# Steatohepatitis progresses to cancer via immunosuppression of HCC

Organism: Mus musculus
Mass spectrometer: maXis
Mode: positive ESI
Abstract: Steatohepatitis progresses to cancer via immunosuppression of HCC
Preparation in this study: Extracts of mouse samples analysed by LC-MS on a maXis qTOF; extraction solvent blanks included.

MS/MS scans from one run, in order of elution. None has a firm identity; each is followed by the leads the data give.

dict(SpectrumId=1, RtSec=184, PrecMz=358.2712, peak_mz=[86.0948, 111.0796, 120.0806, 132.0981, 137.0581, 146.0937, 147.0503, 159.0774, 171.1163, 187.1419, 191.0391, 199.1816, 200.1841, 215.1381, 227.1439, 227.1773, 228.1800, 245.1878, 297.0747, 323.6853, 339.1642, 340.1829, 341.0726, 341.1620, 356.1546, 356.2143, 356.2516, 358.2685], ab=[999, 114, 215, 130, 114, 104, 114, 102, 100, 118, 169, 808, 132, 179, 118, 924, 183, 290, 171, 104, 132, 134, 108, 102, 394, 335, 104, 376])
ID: Ion formula C18H36N3O4+; adduct and structure open. This scan alone may not settle the call.

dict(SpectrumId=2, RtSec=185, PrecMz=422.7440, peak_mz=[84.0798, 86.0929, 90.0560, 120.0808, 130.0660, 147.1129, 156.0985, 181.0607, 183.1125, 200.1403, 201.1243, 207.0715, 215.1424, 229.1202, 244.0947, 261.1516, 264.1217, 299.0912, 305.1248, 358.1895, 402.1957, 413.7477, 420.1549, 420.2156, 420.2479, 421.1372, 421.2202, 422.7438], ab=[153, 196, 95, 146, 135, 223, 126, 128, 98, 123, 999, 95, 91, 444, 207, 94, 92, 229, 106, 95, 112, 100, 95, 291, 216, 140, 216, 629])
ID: Fragments with one fitting formula: 147.1129 C6H15N2O2+, 120.0808 C8H10N+, 84.0798 C5H10N+. No formula scored well. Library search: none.

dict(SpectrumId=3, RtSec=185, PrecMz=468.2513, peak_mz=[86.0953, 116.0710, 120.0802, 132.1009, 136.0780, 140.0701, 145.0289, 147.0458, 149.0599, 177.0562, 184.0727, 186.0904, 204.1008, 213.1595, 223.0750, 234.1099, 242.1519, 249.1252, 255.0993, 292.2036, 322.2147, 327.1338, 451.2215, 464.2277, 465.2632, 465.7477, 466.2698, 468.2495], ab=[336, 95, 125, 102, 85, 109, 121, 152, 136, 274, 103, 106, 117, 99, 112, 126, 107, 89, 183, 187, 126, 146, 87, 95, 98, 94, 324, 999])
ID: Mass differences fit NH3 to 451.2215. Fragments with one fitting formula: 120.0802 C8H10N+, 116.0710 C5H10NO2+. No formula scored well. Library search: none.

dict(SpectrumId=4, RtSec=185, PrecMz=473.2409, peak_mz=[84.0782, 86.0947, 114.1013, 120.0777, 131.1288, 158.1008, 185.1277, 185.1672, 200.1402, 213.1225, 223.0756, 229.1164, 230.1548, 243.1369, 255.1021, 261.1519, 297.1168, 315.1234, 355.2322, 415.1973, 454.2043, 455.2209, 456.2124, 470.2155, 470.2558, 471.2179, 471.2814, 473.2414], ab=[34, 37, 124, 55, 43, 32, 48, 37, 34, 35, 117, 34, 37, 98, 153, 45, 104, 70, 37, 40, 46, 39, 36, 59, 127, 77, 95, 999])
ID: Mass differences fit NH3 to 456.2124. Fragments with one fitting formula: 131.1288 C5H15N4+. No formula scored well. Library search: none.

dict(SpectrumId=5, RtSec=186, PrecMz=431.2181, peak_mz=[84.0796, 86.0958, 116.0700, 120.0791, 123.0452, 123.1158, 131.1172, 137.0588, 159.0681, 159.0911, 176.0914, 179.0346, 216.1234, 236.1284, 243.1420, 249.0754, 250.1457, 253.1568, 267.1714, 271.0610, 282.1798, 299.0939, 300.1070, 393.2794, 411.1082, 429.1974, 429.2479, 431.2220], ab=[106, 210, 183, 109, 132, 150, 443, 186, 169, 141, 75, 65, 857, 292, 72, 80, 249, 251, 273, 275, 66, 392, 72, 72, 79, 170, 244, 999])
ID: Fragments with one fitting formula: 159.0911 C10H11N2+, 123.1158 C9H15+, 116.0700 C5H10NO2+, 86.0958 C5H12N+. Ranked ion formulas (unconfirmed): C23H31N2O6+ 0.09. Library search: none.

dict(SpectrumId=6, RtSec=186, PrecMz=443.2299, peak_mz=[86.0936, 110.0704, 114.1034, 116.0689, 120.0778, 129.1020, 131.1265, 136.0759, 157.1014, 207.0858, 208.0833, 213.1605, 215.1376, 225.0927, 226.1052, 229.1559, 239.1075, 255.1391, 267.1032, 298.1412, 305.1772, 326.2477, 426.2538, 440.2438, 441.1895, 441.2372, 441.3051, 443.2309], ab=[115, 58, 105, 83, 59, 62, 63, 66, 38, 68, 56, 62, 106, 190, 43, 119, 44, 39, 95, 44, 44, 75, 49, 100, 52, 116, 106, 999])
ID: Fragments with one fitting formula: 157.1014 C12H13+, 136.0759 C8H10NO+, 110.0704 C5H8N3+. No formula scored well. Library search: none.

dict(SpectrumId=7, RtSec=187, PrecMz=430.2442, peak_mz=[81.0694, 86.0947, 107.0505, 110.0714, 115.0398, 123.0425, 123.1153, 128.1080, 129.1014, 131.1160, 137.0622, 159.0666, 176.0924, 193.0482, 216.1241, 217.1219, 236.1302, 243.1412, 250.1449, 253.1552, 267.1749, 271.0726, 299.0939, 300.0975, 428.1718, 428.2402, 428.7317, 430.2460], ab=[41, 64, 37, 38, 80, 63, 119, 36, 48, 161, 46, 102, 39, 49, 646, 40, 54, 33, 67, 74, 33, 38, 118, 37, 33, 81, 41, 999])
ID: Tentatively COC(=O)CCC(=O)OCCN1C(C)(C)CC(OC(=O)CCC(=O)OC)CC1(C)C (C21H35NO8, [M+H]+). Likely class: Carboxylic acids and derivatives. This scan alone may not settle the call.
Candidates for C21H35NO8 [M+H]+, with the chance of each: COC(=O)CCC(=O)OCCN1C(C)(C)CC(OC(=O)CCC(=O)OC)CC1(C)C, p=0.62; not listed, p=0.38
Peak assignments: 430.2460 C21H36NO8+ precursor; 267.1749 C19H23O+; 250.1449 C14H20NO3+; 217.1219 C14H17O2+; 216.1241 C10H18NO4+; 176.0924 C7H14NO4+; 115.0398 C5H7O3+; 81.0694 C6H9+

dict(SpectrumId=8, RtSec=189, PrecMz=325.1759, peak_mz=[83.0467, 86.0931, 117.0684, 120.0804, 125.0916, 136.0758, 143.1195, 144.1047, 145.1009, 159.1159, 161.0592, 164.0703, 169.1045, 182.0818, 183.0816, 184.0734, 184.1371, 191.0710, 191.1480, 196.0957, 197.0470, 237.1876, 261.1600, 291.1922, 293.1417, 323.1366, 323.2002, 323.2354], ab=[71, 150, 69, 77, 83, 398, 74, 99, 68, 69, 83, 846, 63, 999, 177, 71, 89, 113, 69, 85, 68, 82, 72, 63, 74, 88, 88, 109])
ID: Ion formula probably C16H25N2O5+. This scan alone may not settle the call.
Peak assignments: 261.1600 C15H21N2O2+ (CH2O2 + H2O lost); 196.0957 C10H14NO3+; 191.0710 C11H11O3+; 182.0818 C9H12NO3+; 164.0703 C9H10NO2+; 161.0592 C10H9O2+; 159.1159 C12H15+; 145.1009 C11H13+; 136.0758 C8H10NO+; 120.0804 C8H10N+

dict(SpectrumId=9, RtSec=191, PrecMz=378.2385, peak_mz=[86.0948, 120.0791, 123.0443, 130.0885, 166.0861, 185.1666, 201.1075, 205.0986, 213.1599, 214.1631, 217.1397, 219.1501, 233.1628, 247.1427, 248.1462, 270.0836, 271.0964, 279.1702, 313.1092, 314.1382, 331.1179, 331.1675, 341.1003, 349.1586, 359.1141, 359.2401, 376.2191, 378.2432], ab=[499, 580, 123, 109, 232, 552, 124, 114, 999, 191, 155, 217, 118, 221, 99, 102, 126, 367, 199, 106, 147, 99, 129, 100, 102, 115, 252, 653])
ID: Fragments with one fitting formula: 123.0443 C7H7O2+. No formula scored well. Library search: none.

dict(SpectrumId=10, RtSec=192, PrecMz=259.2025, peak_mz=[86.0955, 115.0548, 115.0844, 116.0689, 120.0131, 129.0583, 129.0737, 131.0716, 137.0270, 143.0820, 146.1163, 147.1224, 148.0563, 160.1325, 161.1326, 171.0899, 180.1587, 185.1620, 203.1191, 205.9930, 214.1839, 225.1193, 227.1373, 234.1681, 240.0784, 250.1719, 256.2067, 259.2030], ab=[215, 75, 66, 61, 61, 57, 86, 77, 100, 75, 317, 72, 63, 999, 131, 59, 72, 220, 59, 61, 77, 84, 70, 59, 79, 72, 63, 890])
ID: Ion formula probably C13H27N2O3+.
Peak assignments: 259.2030 C13H27N2O3+ precursor; 161.1326 C12H17+ (CH10N2O3 lost); 160.1325 C8H18NO2+ (C5H9NO lost); 143.0820 C6H11N2O2+; 115.0548 C9H7+; 86.0955 C5H12N+

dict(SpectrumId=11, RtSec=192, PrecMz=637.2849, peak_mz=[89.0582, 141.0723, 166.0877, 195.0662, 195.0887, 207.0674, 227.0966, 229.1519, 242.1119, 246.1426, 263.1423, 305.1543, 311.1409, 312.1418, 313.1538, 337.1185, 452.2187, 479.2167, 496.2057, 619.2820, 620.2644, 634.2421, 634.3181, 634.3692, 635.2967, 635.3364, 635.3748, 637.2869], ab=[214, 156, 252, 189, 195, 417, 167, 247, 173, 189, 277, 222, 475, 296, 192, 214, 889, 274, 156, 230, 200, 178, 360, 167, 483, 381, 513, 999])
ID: Ion C33H41N4O9+, likely [M+H]+ of C33H40N4O9; structure open. This scan alone may not settle the call.
Peak assignments: 637.2869 C33H41N4O9+ precursor; 496.2057 C26H30N3O7+; 479.2167 C27H31N2O6+; 452.2187 C25H30N3O5+; 337.1185 C19H17N2O4+; 313.1538 C18H21N2O3+; 311.1409 C21H17N3+•; 305.1543 C21H21O2+; 263.1423 C19H19O+; 195.0887 C10H13NO3+•; 195.0662 C11H7N4+

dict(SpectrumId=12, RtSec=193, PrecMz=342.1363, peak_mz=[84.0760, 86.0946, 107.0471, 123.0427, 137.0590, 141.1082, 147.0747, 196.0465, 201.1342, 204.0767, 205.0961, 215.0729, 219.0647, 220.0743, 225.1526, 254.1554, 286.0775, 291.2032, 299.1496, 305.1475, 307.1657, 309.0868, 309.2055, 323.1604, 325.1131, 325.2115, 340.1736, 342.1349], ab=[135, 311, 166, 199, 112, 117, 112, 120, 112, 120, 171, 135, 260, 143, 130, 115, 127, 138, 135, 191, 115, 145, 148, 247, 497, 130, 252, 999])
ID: Ion formula probably C19H20NO5+. This scan alone may not settle the call.

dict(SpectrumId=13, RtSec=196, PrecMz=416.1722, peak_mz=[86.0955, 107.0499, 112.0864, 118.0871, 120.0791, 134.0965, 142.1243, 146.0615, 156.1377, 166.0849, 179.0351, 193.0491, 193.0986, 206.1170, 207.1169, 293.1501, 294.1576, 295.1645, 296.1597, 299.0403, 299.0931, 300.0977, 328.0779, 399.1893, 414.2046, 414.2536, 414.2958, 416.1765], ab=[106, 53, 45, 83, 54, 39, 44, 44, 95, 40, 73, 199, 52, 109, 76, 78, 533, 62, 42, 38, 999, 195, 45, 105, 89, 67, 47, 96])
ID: Ion formula probably C22H26NO7+.
Peak assignments: 299.0931 C20H13NO2+•; 207.1169 C16H15+; 206.1170 C12H16NO2+; 193.0491 C10H9O4+; 156.1377 C9H18NO+; 118.0871 C5H12NO2+; 107.0499 C7H7O+; 86.0955 C5H12N+

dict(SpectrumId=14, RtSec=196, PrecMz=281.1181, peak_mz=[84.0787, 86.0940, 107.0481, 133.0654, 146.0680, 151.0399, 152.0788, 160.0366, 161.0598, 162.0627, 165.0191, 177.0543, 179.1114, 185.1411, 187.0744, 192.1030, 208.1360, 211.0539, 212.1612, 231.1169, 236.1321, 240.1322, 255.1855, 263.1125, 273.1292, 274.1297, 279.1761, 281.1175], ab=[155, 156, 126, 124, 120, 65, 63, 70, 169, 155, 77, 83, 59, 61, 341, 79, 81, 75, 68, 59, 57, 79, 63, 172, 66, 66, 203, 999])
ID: Ion formula probably C18H17O3+.

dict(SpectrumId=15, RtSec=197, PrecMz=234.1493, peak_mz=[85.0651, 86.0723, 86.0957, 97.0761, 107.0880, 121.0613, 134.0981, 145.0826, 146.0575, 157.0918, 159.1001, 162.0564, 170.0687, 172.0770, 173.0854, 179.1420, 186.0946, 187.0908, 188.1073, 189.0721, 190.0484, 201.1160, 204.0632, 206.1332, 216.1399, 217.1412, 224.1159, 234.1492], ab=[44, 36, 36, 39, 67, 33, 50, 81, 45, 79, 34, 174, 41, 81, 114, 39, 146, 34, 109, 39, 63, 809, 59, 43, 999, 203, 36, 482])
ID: Ion formula C14H20NO2+; adduct and structure open. This scan alone may not settle the call.

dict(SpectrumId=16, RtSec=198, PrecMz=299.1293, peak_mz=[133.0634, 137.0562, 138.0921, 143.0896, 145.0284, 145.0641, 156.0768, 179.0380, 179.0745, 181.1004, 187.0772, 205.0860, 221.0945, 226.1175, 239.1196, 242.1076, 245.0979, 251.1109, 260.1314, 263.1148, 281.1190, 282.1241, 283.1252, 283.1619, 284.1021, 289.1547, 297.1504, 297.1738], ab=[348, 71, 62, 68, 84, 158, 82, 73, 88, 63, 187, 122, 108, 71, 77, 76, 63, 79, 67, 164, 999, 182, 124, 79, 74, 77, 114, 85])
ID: Ion formula C18H19O4+; adduct and structure open.

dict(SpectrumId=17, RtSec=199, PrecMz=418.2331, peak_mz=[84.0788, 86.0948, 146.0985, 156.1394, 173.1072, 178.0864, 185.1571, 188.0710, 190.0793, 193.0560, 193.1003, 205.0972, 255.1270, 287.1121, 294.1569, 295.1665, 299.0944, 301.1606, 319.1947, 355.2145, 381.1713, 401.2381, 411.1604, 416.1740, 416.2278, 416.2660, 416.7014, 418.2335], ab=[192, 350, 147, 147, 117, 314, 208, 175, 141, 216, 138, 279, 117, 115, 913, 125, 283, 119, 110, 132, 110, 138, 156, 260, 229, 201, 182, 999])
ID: Ion formula probably C20H33N3NaO5+. This ion alone may not settle the call.

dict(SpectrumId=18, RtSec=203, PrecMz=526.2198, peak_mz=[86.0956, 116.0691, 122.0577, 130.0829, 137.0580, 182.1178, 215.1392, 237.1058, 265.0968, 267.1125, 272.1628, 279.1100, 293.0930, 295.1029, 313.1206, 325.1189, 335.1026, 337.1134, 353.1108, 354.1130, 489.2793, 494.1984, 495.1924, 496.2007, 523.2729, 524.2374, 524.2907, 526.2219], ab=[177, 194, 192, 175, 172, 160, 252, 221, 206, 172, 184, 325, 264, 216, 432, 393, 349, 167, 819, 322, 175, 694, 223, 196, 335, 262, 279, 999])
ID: Fragments with one fitting formula: 86.0956 C5H12N+. No formula scored well. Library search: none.

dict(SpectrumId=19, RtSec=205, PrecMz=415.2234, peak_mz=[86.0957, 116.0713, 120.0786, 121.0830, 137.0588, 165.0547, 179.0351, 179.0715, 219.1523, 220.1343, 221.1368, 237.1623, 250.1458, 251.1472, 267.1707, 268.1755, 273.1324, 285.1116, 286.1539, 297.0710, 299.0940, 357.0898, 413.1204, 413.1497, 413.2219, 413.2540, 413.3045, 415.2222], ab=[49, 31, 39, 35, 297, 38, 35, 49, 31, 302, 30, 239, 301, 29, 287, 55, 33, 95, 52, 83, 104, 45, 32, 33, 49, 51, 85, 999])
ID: Ion C23H31N2O5+, likely [M+H]+ of C23H30N2O5; structure open. Likely class: Phenols. This scan alone may not settle the call.
Candidates for C23H30N2O5 [M+H]+, with the chance of each: COc1cc(CCC(=O)NCCCCNC(=O)CCc2ccc(O)cc2)ccc1O (in silico), p=0.18; not listed, p=0.82
Peak assignments: 415.2222 C23H31N2O5+ precursor; 285.1116 C17H17O4+; 267.1707 C14H23N2O3+; 250.1458 C17H18N2+•; 237.1623 C18H21+; 220.1343 C13H18NO2+; 165.0547 C9H9O3+; 137.0588 C8H9O2+; 116.0713 C5H10NO2+; 86.0957 C5H12N+
